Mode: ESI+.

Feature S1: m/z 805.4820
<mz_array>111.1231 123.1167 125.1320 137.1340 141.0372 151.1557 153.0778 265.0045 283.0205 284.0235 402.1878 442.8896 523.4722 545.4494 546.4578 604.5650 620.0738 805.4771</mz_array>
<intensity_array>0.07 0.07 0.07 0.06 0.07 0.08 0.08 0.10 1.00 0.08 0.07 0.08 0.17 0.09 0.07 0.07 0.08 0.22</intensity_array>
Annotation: A weak lead: PI 30:0, C39H75O13P, [M+Na]+. tR 1102 s.
Assigned peaks: 123.1167 = C9H15+ | 125.1320 = C9H17+ | 137.1340 = C10H17+ | 805.4771 = precursor

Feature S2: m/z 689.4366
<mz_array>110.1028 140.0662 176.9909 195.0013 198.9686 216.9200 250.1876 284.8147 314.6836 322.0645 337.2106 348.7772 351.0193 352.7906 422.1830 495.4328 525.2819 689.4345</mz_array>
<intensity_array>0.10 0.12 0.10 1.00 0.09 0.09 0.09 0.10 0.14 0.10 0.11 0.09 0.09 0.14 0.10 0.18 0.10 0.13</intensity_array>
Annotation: Tentative composition C34H67NaO10P+. tR 1150 s.

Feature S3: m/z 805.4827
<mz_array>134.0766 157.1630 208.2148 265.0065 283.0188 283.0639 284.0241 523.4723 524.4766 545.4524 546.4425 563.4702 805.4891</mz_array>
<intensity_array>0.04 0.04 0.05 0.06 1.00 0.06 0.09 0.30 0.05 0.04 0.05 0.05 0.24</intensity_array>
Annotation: Likely the lipid PI 30:0 (C39H75O13P, [M+Na]+). tR 896 s.

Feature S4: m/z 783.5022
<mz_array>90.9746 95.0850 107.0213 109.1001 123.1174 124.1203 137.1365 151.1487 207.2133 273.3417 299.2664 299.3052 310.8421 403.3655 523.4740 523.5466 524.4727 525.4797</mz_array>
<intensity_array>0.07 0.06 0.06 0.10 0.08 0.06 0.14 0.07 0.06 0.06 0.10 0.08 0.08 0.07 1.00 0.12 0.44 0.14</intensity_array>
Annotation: C39H76O13P+; most likely C39H75O13P as [M+H]+. No structure assigned. Class: Glycerophospholipids. tR 933 s.
Assigned peaks: 95.0850 = C7H11+ | 109.1001 = C8H13+ | 123.1174 = C9H15+ | 151.1487 = C11H19+ | 207.2133 = C15H27+ | 523.4740 = C33H63O4+ | 523.5466 = C35H71O2+

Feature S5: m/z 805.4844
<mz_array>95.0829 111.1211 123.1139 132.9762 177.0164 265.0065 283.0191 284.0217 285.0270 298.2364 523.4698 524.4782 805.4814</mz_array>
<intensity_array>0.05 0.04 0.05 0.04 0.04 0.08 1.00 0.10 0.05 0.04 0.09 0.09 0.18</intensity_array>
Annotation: A weak lead: PI 30:0, C39H75O13P, [M+Na]+. tR 926 s.

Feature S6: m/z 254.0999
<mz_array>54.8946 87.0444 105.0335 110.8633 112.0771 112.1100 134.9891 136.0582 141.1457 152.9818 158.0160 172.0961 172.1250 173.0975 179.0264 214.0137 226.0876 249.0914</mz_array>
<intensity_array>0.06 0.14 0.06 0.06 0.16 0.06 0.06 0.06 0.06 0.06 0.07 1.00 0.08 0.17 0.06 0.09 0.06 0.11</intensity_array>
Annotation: By mass alone: 87.0444 C4H7O2+. Ranked ion formulas (unconfirmed): C12H16NO5+ (score 0.11, explains 42%). tR 91 s.

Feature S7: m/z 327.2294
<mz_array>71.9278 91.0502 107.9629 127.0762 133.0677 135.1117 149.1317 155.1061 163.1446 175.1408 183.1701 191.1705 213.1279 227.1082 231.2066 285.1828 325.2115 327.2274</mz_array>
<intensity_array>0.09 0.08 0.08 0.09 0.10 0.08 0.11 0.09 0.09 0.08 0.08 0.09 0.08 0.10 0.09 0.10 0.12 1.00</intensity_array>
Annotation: Tentative composition C20H32NaO2+. This ion alone may not settle the call. tR 1127 s.

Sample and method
MS platform: maXis
Study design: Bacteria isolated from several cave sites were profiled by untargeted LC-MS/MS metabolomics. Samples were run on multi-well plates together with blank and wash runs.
Sample metadata: run type: blank
Data set: Cave Bacteria Metabolic Profiling
MassIVE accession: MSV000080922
